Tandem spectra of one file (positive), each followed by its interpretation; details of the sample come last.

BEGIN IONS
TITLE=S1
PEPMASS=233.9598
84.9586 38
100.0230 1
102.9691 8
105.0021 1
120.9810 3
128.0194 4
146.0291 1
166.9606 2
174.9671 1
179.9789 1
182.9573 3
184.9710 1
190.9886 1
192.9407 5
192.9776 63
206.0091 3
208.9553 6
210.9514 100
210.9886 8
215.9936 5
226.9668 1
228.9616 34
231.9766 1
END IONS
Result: Reads as inorganic or metal-containing ion. Eluted at 34 s.

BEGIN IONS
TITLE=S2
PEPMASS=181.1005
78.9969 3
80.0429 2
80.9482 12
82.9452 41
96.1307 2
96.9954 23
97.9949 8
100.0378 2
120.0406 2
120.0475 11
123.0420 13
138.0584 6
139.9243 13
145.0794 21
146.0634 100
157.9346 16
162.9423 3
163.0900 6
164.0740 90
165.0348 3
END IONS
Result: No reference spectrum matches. Formula: undetermined. Mass differences fit NH3 to 164.0740, H2O + NH3 to 146.0634, 2 H2O to 145.0794. Eluted at 37 s.

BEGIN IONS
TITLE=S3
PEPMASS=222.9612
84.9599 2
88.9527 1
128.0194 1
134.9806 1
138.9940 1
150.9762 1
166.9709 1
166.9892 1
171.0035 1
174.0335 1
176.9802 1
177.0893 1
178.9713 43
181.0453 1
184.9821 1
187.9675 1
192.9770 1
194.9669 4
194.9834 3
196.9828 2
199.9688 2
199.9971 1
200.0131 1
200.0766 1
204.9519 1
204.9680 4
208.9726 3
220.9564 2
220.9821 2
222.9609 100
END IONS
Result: Reads as inorganic or metal-containing ion. Eluted at 33 s.

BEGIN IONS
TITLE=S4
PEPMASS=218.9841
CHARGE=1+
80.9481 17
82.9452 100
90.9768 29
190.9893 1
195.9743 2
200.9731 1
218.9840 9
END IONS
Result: Reads as inorganic or metal-containing ion. Eluted at 37 s.

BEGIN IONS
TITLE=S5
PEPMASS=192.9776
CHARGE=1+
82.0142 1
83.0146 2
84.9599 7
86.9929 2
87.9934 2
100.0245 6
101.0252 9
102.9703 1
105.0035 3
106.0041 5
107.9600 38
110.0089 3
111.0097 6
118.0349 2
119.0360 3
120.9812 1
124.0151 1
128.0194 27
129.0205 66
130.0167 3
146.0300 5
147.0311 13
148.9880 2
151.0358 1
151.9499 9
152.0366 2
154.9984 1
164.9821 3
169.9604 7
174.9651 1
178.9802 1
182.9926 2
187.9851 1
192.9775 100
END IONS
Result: Probably not a sample metabolite as such: calcium adduct ion, CaC3H4N3O3Na+. A better scan would help confirm this. Eluted at 35 s.

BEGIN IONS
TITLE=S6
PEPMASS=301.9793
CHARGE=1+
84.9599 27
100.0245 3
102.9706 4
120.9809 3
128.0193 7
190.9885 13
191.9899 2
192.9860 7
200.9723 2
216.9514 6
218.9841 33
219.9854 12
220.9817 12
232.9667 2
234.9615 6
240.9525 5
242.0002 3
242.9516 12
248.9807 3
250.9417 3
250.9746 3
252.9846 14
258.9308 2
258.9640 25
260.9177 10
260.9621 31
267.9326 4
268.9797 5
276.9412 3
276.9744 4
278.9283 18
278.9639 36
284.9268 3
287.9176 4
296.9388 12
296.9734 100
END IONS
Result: Reads as inorganic or metal-containing ion. Eluted at 35 s.

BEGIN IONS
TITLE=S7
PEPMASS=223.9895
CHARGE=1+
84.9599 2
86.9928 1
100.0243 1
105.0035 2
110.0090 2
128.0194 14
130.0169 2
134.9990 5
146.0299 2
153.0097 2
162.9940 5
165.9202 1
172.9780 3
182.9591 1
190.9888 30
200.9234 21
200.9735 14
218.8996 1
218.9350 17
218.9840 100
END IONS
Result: Reads as inorganic or metal-containing ion. A better scan would help confirm this. Eluted at 36 s.

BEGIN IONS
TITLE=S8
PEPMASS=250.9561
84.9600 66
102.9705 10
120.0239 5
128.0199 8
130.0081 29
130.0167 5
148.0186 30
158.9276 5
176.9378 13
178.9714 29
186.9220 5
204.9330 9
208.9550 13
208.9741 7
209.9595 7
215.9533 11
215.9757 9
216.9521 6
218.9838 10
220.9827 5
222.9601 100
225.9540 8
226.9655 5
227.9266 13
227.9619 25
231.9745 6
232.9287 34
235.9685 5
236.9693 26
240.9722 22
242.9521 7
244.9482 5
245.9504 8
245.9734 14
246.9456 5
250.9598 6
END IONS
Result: Reads as inorganic or metal-containing ion. Eluted at 34 s.

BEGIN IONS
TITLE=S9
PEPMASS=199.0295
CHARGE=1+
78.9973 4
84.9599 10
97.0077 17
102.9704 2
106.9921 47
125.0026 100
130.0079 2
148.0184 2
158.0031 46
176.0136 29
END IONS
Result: Probably not a sample metabolite as such: calcium adduct ion, CaC8H7N4+. A better scan would help confirm this. Eluted at 33 s.

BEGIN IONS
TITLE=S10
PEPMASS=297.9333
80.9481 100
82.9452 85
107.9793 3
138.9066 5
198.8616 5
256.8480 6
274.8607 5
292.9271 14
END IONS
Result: Reads as inorganic or metal-containing ion. Eluted at 37 s.

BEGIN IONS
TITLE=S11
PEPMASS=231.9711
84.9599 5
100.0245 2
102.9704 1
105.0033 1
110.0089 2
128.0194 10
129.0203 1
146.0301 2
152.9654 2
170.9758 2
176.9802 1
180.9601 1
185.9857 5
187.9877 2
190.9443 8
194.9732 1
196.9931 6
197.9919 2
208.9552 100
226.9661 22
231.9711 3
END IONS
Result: Reads as inorganic or metal-containing ion. Eluted at 35 s.

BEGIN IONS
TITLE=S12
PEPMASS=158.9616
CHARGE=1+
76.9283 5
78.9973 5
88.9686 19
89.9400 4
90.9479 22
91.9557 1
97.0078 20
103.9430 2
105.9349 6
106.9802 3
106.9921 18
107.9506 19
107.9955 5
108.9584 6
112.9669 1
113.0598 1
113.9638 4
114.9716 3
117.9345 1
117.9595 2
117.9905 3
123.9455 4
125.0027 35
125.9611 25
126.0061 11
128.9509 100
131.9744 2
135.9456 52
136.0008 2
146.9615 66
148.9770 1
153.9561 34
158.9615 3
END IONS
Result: Reads as inorganic or metal-containing ion. Eluted at 31 s.

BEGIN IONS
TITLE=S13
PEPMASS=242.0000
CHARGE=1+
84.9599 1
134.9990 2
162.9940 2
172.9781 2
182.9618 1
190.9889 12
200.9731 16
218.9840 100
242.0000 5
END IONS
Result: Reads as inorganic or metal-containing ion. Eluted at 36 s.

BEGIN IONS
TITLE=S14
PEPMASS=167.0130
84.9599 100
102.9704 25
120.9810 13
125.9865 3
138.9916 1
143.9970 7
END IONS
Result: Reads as inorganic or metal-containing ion. Eluted at 37 s.

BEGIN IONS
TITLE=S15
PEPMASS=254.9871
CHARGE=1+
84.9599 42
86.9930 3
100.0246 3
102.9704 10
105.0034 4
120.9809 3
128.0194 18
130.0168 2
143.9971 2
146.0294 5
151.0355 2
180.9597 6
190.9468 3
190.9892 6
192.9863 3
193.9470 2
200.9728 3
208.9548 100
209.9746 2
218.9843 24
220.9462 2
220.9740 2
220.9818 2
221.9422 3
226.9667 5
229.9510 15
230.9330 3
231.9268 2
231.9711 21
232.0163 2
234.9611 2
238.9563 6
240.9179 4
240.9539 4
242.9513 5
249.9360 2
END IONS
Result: Reads as inorganic or metal-containing ion. Eluted at 34 s.

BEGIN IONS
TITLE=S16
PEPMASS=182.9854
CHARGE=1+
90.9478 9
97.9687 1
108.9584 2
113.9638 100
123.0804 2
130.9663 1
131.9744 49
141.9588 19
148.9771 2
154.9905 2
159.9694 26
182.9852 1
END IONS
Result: Reads as inorganic or metal-containing ion. Eluted at 32 s.

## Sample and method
Source given for the study: environmental samples
Acquired on: Q Exactive
Preparation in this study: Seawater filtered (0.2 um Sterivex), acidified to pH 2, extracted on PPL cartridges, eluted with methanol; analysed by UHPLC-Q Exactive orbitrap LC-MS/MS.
Material: seawater dissolved organic matter extract
Extract: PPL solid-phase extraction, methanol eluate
Setting: dark incubation experiment
Project: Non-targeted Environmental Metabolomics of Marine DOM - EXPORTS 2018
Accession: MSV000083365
